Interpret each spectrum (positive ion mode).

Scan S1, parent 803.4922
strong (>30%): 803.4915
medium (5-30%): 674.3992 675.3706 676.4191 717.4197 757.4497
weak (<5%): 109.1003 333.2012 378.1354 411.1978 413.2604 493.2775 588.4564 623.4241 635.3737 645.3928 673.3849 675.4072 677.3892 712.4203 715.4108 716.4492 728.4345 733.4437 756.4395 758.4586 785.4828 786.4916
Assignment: Mass differences fit H2O to 785.4828, C2H6O to 757.4497. No formula scored well. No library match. Observed at 296 s.

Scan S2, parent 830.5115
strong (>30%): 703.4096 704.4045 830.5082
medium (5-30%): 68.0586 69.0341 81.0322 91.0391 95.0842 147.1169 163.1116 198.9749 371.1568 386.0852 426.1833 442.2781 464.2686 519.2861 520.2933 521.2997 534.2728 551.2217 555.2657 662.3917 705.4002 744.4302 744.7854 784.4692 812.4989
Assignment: Mass differences fit H2O to 812.4989, C2H6O to 784.4692. By mass alone: 147.1169 C11H15+, 91.0391 C3H7O3+, 69.0341 C4H5O+. No formula scored well. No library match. Observed at 311 s.

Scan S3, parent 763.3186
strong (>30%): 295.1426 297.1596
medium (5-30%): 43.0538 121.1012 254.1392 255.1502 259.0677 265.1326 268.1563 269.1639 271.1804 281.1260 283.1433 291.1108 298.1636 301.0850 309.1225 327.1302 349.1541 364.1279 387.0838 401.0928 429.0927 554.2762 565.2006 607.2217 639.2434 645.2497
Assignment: By mass alone: 121.1012 C9H13+, 43.0538 C3H7+. No formula scored well. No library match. Observed at 230 s.

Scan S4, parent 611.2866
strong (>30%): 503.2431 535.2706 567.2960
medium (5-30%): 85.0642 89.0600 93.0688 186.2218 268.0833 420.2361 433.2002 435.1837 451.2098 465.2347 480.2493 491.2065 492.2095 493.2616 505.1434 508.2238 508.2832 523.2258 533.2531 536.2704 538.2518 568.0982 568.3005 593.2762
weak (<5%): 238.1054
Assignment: Tentative composition C35H39N4O6+. (p = 0.83). Observed at 297 s.
Candidates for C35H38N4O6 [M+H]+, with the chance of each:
6% CCC1c2cc3[nH]c4c(c3C)C(=O)C(C(=O)O)c4c3nc(cc4[nH]c(cc(n2)C1C)c(C(C)=O)c4C)C(C)C3CCC(=O)OC
4% C=Cc1c(C)c2cc3nc(c(CC(=O)OC)c4nc(cc5[nH]c(cc1[nH]2)c(C)c5CC)C(C)=C4C(=O)O)C(CCC(=O)O)C3C
90% none of these
Peaks:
593.2762 = C35H37N4O5+
567.2960 = C34H39N4O4+
535.2706 = C33H35N4O3+
533.2531 = C33H33N4O3+
508.2238 = C31H30N3O4+
493.2616 = C31H33N4O2+
491.2065 = C30H27N4O3+
93.0688 = C7H9+
85.0642 = C5H9O+

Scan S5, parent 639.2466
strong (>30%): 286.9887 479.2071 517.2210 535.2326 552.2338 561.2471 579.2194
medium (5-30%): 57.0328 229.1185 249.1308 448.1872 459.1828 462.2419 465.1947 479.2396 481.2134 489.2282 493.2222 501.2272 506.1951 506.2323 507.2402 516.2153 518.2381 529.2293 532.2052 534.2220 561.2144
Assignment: C35H35N4O8+; most likely C35H34N4O8 as [M+H]+. No structure assigned. A better scan would help confirm this. (p = 0.84). Observed at 224 s.
Peaks:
579.2194 = C33H31N4O6+
561.2471 = C34H33N4O4+
561.2144 = C33H29N4O5+
534.2220 = C29H32N3O7+
532.2052 = C29H30N3O7+
506.2323 = C33H32NO4+
506.1951 = C32H28NO5+
462.2419 = C32H32NO2+
229.1185 = C10H17N2O4+
57.0328 = C3H5O+

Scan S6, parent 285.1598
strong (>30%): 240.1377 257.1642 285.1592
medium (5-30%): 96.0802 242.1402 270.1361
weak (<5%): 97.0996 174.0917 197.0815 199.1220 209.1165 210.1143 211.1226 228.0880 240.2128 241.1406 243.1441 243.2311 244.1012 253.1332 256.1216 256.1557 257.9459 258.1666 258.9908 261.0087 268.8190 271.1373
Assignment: C17H21N2O2+; most likely C17H20N2O2 as [M+H]+. No structure assigned. (p = 0.84). Observed at 229 s.
Peaks:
285.1592 = C17H21N2O2+ precursor
270.1361 = C16H18N2O2+•
257.1642 = C16H21N2O+
253.1332 = C16H17N2O+
242.1402 = C15H18N2O+•
240.1377 = C16H18NO+
211.1226 = C14H15N2+
199.1220 = C13H15N2+
174.0917 = C11H12NO+
96.0802 = C6H10N+

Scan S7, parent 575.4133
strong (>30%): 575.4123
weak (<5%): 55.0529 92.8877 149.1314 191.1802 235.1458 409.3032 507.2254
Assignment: C29H60NaO9+; most likely C29H60O9 as [M+Na]+. No structure assigned. Class: Organooxygen compounds. Another ion of the same compound would help confirm this. (p = 0.89). Observed at 232 s.
Peaks:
575.4123 = C29H60NaO9+ precursor
191.1802 = C14H23+
149.1314 = C11H17+
55.0529 = C4H7+

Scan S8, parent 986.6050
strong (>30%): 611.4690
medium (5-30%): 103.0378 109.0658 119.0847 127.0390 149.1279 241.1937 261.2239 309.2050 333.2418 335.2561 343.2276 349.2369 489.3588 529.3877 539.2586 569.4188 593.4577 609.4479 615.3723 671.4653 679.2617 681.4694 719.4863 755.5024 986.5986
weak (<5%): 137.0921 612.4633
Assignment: By mass alone: 149.1279 C6H17N2O2+, 119.0847 C9H11+, 103.0378 C4H7O3+. No formula scored well. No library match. Observed at 250 s.

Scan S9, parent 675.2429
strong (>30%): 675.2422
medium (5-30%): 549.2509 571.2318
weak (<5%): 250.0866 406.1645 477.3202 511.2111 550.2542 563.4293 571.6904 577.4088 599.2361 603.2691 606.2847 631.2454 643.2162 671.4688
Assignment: C36H36N4NaO8+; most likely C36H36N4O8 as [M+Na]+. No structure assigned. A better scan would help confirm this. (p = 0.77). Observed at 276 s.
Peaks:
675.2422 = C36H36N4NaO8+ precursor
643.2162 = C35H32N4NaO7+
549.2509 = C33H33N4O4+
250.0866 = C16H12NO2+

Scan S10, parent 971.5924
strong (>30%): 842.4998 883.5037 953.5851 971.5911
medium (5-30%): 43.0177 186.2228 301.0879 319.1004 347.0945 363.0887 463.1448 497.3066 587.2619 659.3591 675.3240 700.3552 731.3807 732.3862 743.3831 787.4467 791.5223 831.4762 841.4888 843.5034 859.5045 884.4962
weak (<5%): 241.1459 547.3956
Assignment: Mass differences fit H2O to 953.5851. By mass alone: 43.0177 C2H3O+. No formula scored well. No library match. Observed at 314 s.

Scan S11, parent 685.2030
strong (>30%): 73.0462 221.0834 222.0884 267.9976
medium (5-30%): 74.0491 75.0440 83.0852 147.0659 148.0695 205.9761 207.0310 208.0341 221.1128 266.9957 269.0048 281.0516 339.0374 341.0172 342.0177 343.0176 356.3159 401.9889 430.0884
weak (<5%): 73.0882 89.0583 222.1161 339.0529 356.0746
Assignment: Likely siloxane background ion. (p = 0.95). Observed at 410 s.

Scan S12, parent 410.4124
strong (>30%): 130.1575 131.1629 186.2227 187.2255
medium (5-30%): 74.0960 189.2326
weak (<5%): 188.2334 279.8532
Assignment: By mass alone: 130.1575 C8H20N+, 74.0960 C4H12N+. No formula scored well. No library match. Observed at 417 s.

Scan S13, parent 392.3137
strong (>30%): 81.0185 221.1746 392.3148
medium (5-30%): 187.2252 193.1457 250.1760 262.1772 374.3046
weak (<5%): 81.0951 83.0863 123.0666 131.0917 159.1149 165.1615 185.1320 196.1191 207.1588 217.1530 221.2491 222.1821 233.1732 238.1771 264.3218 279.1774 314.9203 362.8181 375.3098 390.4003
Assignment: Mass differences fit H2O to 374.3046. Formula candidates: C22H43NNaO3+, score 0.10. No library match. Observed at 237 s.

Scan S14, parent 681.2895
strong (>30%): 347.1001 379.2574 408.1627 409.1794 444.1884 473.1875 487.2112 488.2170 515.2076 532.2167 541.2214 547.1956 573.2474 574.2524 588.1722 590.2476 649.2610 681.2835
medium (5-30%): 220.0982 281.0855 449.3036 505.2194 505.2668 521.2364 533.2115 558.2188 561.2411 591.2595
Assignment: C36H42N4NaO8+; most likely C36H42N4O8 as [M+Na]+. No structure assigned. Class: Tetrapyrroles and derivatives. Another ion of the same compound would help confirm this. (p = 0.89). Observed at 289 s.
Peaks:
681.2835 = C36H42N4NaO8+ precursor
649.2610 = C35H38N4NaO7+

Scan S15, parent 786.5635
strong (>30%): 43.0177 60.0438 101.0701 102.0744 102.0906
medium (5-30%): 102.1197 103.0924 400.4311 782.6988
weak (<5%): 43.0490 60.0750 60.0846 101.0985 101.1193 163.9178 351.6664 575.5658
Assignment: By mass alone: 101.0701 C4H9N2O+, 60.0438 C2H6NO+, 43.0177 C2H3O+. No formula scored well. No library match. Observed at 418 s.

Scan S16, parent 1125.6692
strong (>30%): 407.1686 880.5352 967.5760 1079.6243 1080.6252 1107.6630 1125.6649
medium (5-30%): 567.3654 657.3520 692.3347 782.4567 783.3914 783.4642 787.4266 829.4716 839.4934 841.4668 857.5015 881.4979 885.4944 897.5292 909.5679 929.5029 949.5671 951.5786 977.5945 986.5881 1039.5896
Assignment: Mass differences fit H2O to 1107.6630, C2H6O to 1079.6243. No formula scored well. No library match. Observed at 337 s.

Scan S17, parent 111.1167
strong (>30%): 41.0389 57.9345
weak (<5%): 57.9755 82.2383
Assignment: Composition C8H15+; not identified further. Much of the strong signal is not assigned to this ion. Observed at 374 s.

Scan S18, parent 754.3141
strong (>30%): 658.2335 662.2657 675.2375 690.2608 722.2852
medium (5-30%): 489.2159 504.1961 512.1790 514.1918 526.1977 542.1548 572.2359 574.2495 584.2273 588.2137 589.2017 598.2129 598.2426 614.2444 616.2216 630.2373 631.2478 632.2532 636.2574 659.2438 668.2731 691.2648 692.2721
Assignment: Mass differences fit CH4O to 722.2852, C6H12O6 to 574.2495. Formula candidates: C32H52NO19+, score 0.09. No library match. Observed at 239 s.

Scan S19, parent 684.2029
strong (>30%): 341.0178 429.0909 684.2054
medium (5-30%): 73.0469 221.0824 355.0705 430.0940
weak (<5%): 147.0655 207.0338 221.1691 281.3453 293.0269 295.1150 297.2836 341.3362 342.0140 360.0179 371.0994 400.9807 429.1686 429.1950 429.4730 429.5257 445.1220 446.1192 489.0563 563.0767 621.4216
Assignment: Likely siloxane background ion. (p = 0.95). Observed at 396 s.

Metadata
Sample origin: Thapsia garganica
Preparation in this study: Tissues snap frozen, stored at -20C, extracted and analysed by LC-MS on an Agilent 6545 Q-TOF.
Data set: Thapsia Chemical Defense
Accession: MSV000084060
